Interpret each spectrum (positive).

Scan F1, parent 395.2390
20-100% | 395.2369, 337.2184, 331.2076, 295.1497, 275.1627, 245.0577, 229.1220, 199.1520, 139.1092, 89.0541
Ion formula probably C20H36NaO6+. Another ion of the same compound would help confirm this. Much of the strong signal is not assigned to this ion. Observed at 354 s.

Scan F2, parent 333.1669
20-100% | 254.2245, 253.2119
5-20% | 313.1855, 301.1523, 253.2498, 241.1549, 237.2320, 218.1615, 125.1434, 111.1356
Losses from the precursor: SO3 to 253.2119. Formula: undetermined. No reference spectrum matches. Observed at 350 s.

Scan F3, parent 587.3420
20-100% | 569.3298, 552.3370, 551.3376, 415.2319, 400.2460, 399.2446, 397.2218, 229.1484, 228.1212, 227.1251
Losses from the precursor: H2O to 569.3298. Formula: undetermined. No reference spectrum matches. Observed at 346 s.

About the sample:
Source: Homo sapiens
Acquired on: maXis
Sample metadata: extract: ethanol-water (1:1); clinical group: healthy; method: C18 reverse phase, ESI positive, maXis Impact HD; material: skin swab, palm
Project: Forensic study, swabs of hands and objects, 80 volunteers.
